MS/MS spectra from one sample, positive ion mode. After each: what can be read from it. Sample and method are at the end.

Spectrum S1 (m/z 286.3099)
above 50% of base peak at m/z 268.2995 [C18H38N+ loss of H2O].
15-50% at m/z 268.2644,269.3027.
below 15% at m/z 83.0856 [C6H11+],85.1014,97.1010 [C7H13+ loss of C11H27NO],111.1169 [C8H15+ loss of C10H25NO],286.3101 [C18H40NO+ (precursor)].
ID: Tentatively 1-aminooctadecan-4-ol, CCCCCCCCCCCCCCC(O)CCCN or a related isomer (C18H39NO, [M+H]+). (p = 0.53). It comes off at 9.4 min.

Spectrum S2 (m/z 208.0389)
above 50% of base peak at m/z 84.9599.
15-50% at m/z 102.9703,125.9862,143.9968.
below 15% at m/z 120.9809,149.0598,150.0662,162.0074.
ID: Likely calcium adduct ion: CaC7H10N3O2+. (p = 0.80). It comes off at 9.4 min.

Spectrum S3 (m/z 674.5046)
above 50% of base peak at m/z 117.0910 [C6H13O2+].
15-50% at m/z 175.1329 [C9H19O3+].
below 15% at m/z 99.0805 [C6H11O+],101.0962 [C6H13O+],115.0753 [C6H11O2+],118.0943,176.1362,233.1745 [C12H25O4+],291.2159,447.3457.
ID: Likely PPG (11), CC(O)COC(C)COC(C)COC(C)COC(C)COC(C)COC(C)COC(C)COC(C)COC(C)COC(C)CO (C33H68O12, [M+NH4]+). Likely class: Organooxygen compounds. (p = 0.71). It comes off at 9.4 min.
Possible structures for C33H68O12 [M+NH4]+ (probability): PPG (11), CC(O)COC(C)COC(C)COC(C)COC(C)COC(C)COC(C)COC(C)COC(C)COC(C)COC(C)CO 0.71; none of these 0.29

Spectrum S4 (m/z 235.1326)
above 50% of base peak at m/z 179.0703 [C10H11O3+ loss of C4H8],235.1329 [C14H19O3+ (precursor)].
15-50% at m/z 170.9578,177.0548 [C10H9O3+ loss of C4H10],217.1223 [C14H17O2+ loss of H2O].
below 15% at m/z 76.0215,86.9106,87.9952,91.9936,151.0748 [C9H11O2+ loss of C5H8O],152.9474,177.0909 [C11H13O2+ loss of C3H6O],179.1067 [C11H15O2+ loss of C3H4O],180.0735,189.1284 [C13H17O+ loss of CH2O2],194.1173,212.9642.
ID: Likely formula C14H18O3 ([M+H]+, ion C14H19O3+). (p = 0.73). It comes off at 9.5 min.

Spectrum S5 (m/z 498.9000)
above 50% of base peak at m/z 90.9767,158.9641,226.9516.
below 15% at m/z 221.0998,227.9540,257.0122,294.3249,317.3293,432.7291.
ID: Likely salt cluster ion: C7H3O10F6Na6+. (p = 0.96). It comes off at 9.5 min.

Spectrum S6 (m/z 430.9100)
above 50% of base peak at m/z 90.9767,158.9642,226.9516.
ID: Reads as inorganic or metal-containing ion. (p = 0.80). It comes off at 9.5 min.

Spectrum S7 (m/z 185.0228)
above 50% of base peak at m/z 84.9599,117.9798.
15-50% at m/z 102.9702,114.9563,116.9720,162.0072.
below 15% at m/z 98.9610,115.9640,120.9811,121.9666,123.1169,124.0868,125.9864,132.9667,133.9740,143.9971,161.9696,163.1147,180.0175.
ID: Reads as inorganic or metal-containing ion. (p = 0.80). It comes off at 9.5 min.

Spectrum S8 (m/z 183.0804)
above 50% of base peak at m/z 105.0335 [C7H5O+ benzoyl].
15-50% at m/z 183.0804 [C13H11O+ (precursor)].
below 15% at m/z 95.0491 [C6H7O+ loss of C7H4],106.0368.
ID: Likely Benzophenone, O=C(c1ccccc1)c1ccccc1 (C13H10O, [M+H]+). Likely class: Benzene and substituted derivatives. (p = 0.75). It comes off at 9.5 min.
Possible structures for C13H10O [M+H]+ (probability): Benzophenone, O=C(c1ccccc1)c1ccccc1 0.75; none of these 0.25

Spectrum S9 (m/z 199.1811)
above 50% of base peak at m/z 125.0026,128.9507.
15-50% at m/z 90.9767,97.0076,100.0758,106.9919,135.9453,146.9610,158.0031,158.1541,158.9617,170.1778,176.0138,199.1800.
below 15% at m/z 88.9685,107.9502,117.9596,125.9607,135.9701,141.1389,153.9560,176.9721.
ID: Ion formula probably C11H23N2O+. The call may need more than this one scan. Some main peaks are unassigned, so the spectrum may be mixed. It comes off at 9.5 min.

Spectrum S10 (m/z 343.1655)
above 50% of base peak at m/z 132.0444 [C8H6NO+].
15-50% at m/z 95.0160,251.0815,297.1237 [C17H17N2O3+ loss of C2H6O].
below 15% at m/z 133.0479,150.0549 [C8H8NO2+ loss of C11H15NO2],178.0860 [C10H12NO2+ loss of C9H11NO2],252.0842,325.2554,326.2584.
ID: Tentatively CCOC(=O)Nc1ccccc1Cc1ccccc1NC(=O)OCC or a related isomer (C19H22N2O4, [M+H]+). Likely class: Benzene and substituted derivatives. (p = 0.52). It comes off at 9.6 min.
Possible structures for C19H22N2O4 [M+H]+ (probability): CCOC(=O)Nc1ccccc1Cc1ccccc1NC(=O)OCC 0.32; CCOC(=O)Nc1ccc(Cc2ccc(NC(=O)OCC)cc2)cc1 0.26; CCOC(=O)Nc1ccc(Cc2ccccc2NC(=O)OCC)cc1 0.06; none of these 0.36

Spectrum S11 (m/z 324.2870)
above 50% of base peak at m/z 324.2878 [C18H39NNaO2+ (precursor)].
15-50% at m/z 87.0441 [C4H7O2+].
below 15% at m/z 80.0180,80.9480,95.0163,95.0854 [C7H11+],107.8482,129.9882,153.1923,295.0354,295.1404.
ID: Ion formula probably C18H39NNaO2+. Another ion of the same compound would help confirm this. (p = 0.78). It comes off at 9.6 min.

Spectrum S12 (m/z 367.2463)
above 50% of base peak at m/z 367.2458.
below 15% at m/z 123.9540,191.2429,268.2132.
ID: Ion formula probably C19H36NaO5+. Another ion of the same compound would help confirm this. It comes off at 9.6 min.

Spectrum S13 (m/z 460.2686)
above 50% of base peak at m/z 119.0855.
15-50% at m/z 135.0803.
below 15% at m/z 107.0856,120.0888,415.2113.
ID: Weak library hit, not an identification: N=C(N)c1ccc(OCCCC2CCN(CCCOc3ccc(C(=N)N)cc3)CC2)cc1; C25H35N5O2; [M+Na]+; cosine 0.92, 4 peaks. It comes off at 9.6 min.

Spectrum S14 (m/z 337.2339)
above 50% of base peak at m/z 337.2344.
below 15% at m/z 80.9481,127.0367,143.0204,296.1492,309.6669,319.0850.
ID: Ion formula probably C18H34NaO4+. This scan alone may not settle the call. It comes off at 9.6 min.

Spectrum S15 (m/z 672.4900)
above 50% of base peak at m/z 115.0753 [C6H11O2+],117.0910 [C6H13O2+].
15-50% at m/z 97.0649 [C6H9O+],175.1333 [C9H19O3+].
below 15% at m/z 87.0441 [C4H7O2+],99.0802 [C6H11O+],116.0786,118.0944,183.7925,233.1742 [C12H25O4+],447.3451,447.6672,604.9565.
ID: Likely formula C33H66O12 ([M+NH4]+, ion C33H70NO12+). (p = 0.84). It comes off at 9.7 min.
Possible structures for C33H66O12 [M+NH4]+ (probability): CC(O)COC(C)COC(C)COC(C)COC(C)COC(C)COC(C)COC(C)COC(C)COC(C)COCC1CO1 (in silico) 0.13; none of these 0.87

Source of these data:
Acquired on: Q Exactive
Sample: run type: blank; method: positive mode
Dataset: Marine DOM Hawaii K-Bay Survey
